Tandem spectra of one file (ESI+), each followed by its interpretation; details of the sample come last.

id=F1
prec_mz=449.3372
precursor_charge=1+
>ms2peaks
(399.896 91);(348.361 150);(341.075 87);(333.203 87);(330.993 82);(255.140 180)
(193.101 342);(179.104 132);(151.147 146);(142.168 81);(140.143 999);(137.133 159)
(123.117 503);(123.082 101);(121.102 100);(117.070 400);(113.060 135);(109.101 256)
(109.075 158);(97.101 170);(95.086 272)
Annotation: Tentative composition C26H45N2O4+. Estimated probability 0.65. Retention 2480 s.
Peak formulas, by exact mass: 95.086 C7H11+ | 97.101 C7H13+ | 109.075 C6H9N2+ | 109.101 C8H13+ | 113.060 C6H9O2+ | 117.070 C9H9+ | 121.102 C9H13+ | 123.117 C9H15+ | 137.133 C10H17+ | 140.143 C9H18N+ | 151.147 C11H19+ | 193.101 C15H13+

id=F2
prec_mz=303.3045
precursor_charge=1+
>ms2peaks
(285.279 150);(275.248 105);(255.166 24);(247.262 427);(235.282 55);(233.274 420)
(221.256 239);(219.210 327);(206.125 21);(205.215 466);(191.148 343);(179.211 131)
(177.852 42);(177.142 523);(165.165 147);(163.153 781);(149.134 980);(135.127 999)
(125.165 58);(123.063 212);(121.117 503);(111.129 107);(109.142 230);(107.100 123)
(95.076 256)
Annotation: Ion formula C22H39+; adduct and structure open. This scan alone may not settle the call. Much of the strong signal is not assigned to this ion. Retention 2485 s.

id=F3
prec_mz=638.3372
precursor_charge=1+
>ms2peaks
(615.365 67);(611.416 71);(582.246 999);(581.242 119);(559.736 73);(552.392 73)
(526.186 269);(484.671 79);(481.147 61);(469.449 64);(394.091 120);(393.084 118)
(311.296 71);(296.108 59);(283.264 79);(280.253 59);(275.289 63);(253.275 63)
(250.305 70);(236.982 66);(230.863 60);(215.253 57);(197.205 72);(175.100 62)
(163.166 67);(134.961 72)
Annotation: Tentative composition C33H54NO7P2+. Another ion of the same compound would help confirm this. Much of the strong signal is not assigned to this ion. Retention 2498 s.

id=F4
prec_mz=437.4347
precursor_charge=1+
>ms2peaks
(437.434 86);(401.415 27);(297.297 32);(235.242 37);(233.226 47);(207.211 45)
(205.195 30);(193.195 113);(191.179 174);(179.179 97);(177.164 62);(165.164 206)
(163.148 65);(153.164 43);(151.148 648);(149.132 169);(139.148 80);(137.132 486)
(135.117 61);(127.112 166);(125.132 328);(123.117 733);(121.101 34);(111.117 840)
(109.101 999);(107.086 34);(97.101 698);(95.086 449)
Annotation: Likely formula C29H56O2 ([M+H]+, ion C29H57O2+). Estimated probability 0.86. Retention 2513 s.
Peak formulas, by exact mass: 95.086 C7H11+ | 97.101 C7H13+ | 109.101 C8H13+ | 111.117 C8H15+ | 123.117 C9H15+ | 125.132 C9H17+ | 127.112 C8H15O+ | 135.117 C10H15+ | 137.132 C10H17+ | 139.148 C10H19+ | 149.132 C11H17+ | 151.148 C11H19+ | 153.164 C11H21+ | 163.148 C12H19+ | 165.164 C12H21+ | 177.164 C13H21+ | 179.179 C13H23+ | 191.179 C14H23+ | 193.195 C14H25+ | 207.211 C15H27+ | 233.226 C17H29+ | 437.434 C29H57O2+ (precursor)

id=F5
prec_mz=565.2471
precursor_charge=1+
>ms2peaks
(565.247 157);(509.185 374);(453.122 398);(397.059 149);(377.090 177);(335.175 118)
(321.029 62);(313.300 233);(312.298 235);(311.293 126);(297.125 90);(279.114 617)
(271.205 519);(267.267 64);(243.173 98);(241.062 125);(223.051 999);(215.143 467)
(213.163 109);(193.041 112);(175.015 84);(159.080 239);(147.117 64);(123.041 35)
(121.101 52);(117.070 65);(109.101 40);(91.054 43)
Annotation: Tentative composition C29H43O7P2+. Estimated probability 0.58. Retention 2515 s.
Peak formulas, by exact mass: 91.054 C7H7+ | 109.101 C8H13+ | 117.070 C9H9+ | 121.101 C9H13+ | 147.117 C11H15+ | 159.080 C11H11O+ | 175.015 C6H8O4P+ | 213.163 C16H21+ | 215.143 C15H19O+ | 223.051 C11H12O3P+ | 241.062 C11H14O4P+ | 243.173 C17H23O+ | 267.267 C18H35O+ | 271.205 C19H27O+ | 279.114 C15H20O3P+ | 297.125 C15H22O4P+ | 321.029 C11H15O7P2+ | 377.090 C15H23O7P2+ | 397.059 C17H19O7P2+ | 453.122 C21H27O7P2+ | 509.185 C25H35O7P2+ | 565.247 C29H43O7P2+ (precursor)

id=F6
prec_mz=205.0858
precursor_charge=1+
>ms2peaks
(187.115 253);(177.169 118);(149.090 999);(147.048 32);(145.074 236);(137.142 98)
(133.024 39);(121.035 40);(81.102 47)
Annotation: Tentative composition C12H13O3+. This scan alone may not settle the call. Much of the strong signal is not assigned to this ion. Retention 2545 s.

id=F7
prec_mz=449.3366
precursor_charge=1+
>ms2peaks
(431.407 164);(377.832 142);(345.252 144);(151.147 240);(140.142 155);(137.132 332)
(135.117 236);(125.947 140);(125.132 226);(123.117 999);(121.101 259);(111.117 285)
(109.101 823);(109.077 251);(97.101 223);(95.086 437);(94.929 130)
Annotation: Tentative composition C26H45N2O4+. This scan alone may not settle the call. Estimated probability 0.79. Retention 2550 s.
Peak formulas, by exact mass: 95.086 C7H11+ | 97.101 C7H13+ | 109.077 C6H9N2+ | 109.101 C8H13+ | 111.117 C8H15+ | 121.101 C9H13+ | 123.117 C9H15+ | 125.132 C9H17+ | 135.117 C10H15+ | 137.132 C10H17+ | 140.142 C9H18N+ | 151.147 C11H19+ | 345.252 C21H33N2O2+

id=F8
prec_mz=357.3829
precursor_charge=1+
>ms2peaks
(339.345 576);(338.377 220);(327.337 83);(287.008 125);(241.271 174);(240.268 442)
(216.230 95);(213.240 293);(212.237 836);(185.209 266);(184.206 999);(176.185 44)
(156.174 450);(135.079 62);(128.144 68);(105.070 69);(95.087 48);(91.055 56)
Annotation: Fragments with one fitting formula: 156.174 C10H22N+, 105.070 C8H9+, 91.055 C7H7+. Formula: undetermined. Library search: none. Retention 2552 s.

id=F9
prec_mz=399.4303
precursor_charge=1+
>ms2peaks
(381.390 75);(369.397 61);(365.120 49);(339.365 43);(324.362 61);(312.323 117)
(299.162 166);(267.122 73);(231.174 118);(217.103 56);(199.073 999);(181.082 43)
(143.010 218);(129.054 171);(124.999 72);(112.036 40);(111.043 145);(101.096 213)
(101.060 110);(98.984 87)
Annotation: Fragments with one fitting formula: 101.096 C6H13O+, 101.060 C5H9O2+. Formula: undetermined. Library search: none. Retention 2564 s.

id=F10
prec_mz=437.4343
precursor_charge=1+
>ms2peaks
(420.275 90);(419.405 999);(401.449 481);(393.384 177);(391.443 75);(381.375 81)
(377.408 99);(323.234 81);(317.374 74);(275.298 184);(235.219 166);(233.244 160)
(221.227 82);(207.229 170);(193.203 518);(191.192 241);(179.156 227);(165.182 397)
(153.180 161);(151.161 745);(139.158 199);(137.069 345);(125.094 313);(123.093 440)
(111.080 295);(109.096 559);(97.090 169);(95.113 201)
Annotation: Ion formula C29H57O2+; adduct and structure open. This scan alone may not settle the call. Much of the strong signal is not assigned to this ion. Retention 2577 s.

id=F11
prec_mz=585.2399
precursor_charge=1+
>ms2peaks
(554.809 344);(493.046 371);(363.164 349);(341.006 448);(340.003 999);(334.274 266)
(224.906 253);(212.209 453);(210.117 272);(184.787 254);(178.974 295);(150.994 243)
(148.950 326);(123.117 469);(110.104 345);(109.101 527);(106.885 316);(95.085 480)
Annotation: Fragments with one fitting formula: 123.117 C9H15+, 109.101 C8H13+, 95.085 C7H11+. Formula: undetermined. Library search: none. Retention 2584 s.

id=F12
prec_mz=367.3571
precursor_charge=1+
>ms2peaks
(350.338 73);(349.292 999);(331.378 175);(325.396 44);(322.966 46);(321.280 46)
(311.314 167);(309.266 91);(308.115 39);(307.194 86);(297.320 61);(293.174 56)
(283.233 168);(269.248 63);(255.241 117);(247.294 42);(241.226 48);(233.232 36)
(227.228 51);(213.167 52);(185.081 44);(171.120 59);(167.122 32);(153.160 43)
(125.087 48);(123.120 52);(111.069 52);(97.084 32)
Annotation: Tentative composition C24H47O2+. Much of the strong signal is not assigned to this ion. Retention 2594 s.

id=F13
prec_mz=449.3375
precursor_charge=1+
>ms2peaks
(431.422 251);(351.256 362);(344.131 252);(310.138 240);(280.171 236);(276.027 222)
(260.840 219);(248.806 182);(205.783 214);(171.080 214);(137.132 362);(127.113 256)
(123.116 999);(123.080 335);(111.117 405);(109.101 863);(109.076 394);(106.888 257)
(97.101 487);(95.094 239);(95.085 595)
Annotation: Fragments with one fitting formula: 137.132 C10H17+, 123.116 C9H15+, 111.117 C8H15+, 109.101 C8H13+, 109.076 C6H9N2+, 97.101 C7H13+, 95.085 C7H11+. Tentative formulas, best first: C26H45N2O4+ (59% of fragment height). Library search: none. Retention 2615 s.

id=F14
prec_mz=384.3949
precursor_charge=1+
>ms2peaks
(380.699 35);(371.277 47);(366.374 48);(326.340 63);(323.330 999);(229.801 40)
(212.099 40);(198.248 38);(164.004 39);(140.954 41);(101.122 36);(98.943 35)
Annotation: Tentative formulas, best first: C23H50N3O+ (39% of fragment height). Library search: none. Retention 2639 s.

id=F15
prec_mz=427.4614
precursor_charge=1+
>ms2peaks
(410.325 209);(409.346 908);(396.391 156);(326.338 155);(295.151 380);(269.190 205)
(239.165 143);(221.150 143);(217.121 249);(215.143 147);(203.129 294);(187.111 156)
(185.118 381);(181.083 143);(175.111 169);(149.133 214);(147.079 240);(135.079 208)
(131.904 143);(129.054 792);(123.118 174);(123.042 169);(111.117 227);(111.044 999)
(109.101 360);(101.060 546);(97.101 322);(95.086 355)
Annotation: Fragments with one fitting formula: 149.133 C11H17+, 111.117 C8H15+, 111.044 C6H7O2+, 109.101 C8H13+, 101.060 C5H9O2+, 97.101 C7H13+, 95.086 C7H11+. Formula: undetermined. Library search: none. Retention 2655 s.

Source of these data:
Species: Homo sapiens
Acquired on: LTQ Orbitrap Velos
Extract: MPLEx chloroform/methanol, lipid phase
Material: primary human airway epithelial cells
Time: 48 h
Method: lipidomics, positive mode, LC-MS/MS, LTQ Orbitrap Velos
Treatment: mock infection
Study: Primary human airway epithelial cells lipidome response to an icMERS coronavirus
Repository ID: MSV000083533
